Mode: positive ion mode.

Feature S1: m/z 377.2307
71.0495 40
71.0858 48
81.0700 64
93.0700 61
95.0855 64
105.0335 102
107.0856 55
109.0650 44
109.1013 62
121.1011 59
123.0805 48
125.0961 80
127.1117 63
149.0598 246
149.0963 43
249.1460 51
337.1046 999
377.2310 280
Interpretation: Tentative composition C20H34NaO5+. Another ion of the same compound would help confirm this. Much of the strong signal is not assigned to this ion. RT = 354 s

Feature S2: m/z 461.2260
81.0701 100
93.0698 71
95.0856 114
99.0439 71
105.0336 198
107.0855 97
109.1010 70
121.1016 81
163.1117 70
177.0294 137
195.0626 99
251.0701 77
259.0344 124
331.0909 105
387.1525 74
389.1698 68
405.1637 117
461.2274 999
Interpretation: Tentative composition C20H39NaO8P+. Another ion of the same compound would help confirm this. Estimated probability 0.63. RT = 355 s.
Assigned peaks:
- 81.0701 C6H9+
- 93.0698 C7H9+
- 95.0856 C7H11+
- 99.0439 C5H7O2+
- 105.0336 C7H5O+
- 107.0855 C8H11+
- 109.1010 C8H13+
- 121.1016 C9H13+
- 163.1117 C11H15O+
- 177.0294 C4H11NaO4P+
- 195.0626 C8H12NaO4+
- 259.0344 C8H13NaO6P+
- 331.0909 C12H21NaO7P+
- 387.1525 C16H29NaO7P+ (loss of C4H10O)
- 389.1698 C16H31NaO7P+ (loss of C4H8O)
- 405.1637 C16H31NaO8P+ (loss of C4H8)
- 461.2274 C20H39NaO8P+ precursor

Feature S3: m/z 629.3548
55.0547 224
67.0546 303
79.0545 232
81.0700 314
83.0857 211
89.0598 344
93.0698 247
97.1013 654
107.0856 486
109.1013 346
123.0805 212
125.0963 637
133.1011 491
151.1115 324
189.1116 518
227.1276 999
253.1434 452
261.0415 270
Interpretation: C32H53O12+; most likely C32H52O12 as [M+H]+. No structure assigned. Estimated probability 0.74. RT = 355 s.
Assigned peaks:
- 55.0547 C4H7+
- 67.0546 C5H7+
- 79.0545 C6H7+
- 81.0700 C6H9+
- 83.0857 C6H11+
- 89.0598 C4H9O2+
- 93.0698 C7H9+
- 97.1013 C7H13+
- 107.0856 C8H11+
- 109.1013 C8H13+
- 133.1011 C10H13+
- 151.1115 C10H15O+
- 189.1116 C9H17O4+
- 227.1276 C12H19O4+
- 253.1434 C14H21O4+

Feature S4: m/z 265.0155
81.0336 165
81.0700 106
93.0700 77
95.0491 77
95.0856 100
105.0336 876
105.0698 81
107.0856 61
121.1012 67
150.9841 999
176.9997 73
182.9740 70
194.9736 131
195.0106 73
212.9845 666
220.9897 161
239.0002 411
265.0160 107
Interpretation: Probably not a sample metabolite as such: iron adduct ion, FeC11H13O4+. Estimated probability 0.84. RT = 356 s

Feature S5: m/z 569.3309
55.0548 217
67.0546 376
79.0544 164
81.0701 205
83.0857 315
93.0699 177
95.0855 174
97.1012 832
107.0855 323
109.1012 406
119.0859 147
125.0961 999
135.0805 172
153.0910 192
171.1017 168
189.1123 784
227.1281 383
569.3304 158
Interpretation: Tentative formulas, best first: C30H49O10+ (100% of fragment height). If C30H49O10+: peaks explained: 227.1281 C12H19O4+, 189.1123 C9H17O4+, 171.1017 C9H15O3+, 153.0910 C9H13O2+, 135.0805 C9H11O+, 119.0859 C9H11+, 109.1012 C8H13+, 107.0855 C8H11+, 97.1012 C7H13+, 95.0855 C7H11+, 93.0699 C7H9+, 83.0857 C6H11+, 81.0701 C6H9+, 79.0544 C6H7+, 67.0546 C5H7+, 55.0548 C4H7+. RT = 356 s

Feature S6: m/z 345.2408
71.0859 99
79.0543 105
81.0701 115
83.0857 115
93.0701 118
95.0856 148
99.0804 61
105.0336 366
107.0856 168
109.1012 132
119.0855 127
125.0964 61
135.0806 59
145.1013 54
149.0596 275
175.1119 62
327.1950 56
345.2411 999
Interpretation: Tentative composition C22H33O3+. Another ion of the same compound would help confirm this. Estimated probability 0.82. RT = 356 s.
Assigned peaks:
- 71.0859 C5H11+
- 79.0543 C6H7+
- 81.0701 C6H9+
- 83.0857 C6H11+
- 93.0701 C7H9+
- 95.0856 C7H11+
- 99.0804 C6H11O+
- 105.0336 C7H5O+
- 107.0856 C8H11+
- 109.1012 C8H13+
- 119.0855 C9H11+
- 135.0806 C9H11O+
- 145.1013 C11H13+
- 149.0596 C9H9O2+
- 175.1119 C12H15O+
- 345.2411 C22H33O3+ precursor

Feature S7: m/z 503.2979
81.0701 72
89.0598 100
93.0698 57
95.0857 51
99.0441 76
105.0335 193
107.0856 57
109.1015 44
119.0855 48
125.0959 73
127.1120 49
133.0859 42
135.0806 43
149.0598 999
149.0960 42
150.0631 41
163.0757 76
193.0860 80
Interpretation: Tentative composition C22H48O10P+. This spectrum alone may not be enough to confirm it. Estimated probability 0.54. RT = 356 s.
Ranked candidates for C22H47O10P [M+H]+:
- CCCCOCCOCCOP(=O)(OCCOCCOCCC)OCCOCCOCCC (in silico): 0.10
- none of these: 0.90
Assigned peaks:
- 81.0701 C6H9+
- 89.0598 C4H9O2+
- 93.0698 C7H9+
- 95.0857 C7H11+
- 99.0441 C5H7O2+
- 105.0335 C7H5O+
- 107.0856 C8H11+
- 109.1015 C8H13+
- 119.0855 C9H11+
- 127.1120 C8H15O+
- 133.0859 C6H13O3+
- 135.0806 C9H11O+
- 149.0598 C9H9O2+
- 149.0960 C10H13O+
- 163.0757 C10H11O2+
- 193.0860 C11H13O3+

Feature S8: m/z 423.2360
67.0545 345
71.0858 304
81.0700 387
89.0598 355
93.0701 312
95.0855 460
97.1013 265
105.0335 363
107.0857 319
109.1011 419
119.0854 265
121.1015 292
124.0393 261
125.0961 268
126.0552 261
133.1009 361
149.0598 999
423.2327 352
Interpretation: Small ions: 133.1009 C10H13+, 126.0552 C6H8NO2+, 124.0393 C6H6NO2+, 121.1015 C9H13+, 119.0854 C9H11+, 109.1011 C8H13+, 107.0857 C8H11+, 97.1013 C7H13+, 95.0855 C7H11+, 93.0701 C7H9+, 89.0598 C4H9O2+, 81.0700 C6H9+, 71.0858 C5H11+, 67.0545 C5H7+. Often a marker: 89.0598 (polyethylene glycol unit); isomers are possible. RT = 357 s

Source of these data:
MS platform: Q Exactive
Run details: method: C18 RP-UHPLC Q Exactive positive; run type: blank
Study: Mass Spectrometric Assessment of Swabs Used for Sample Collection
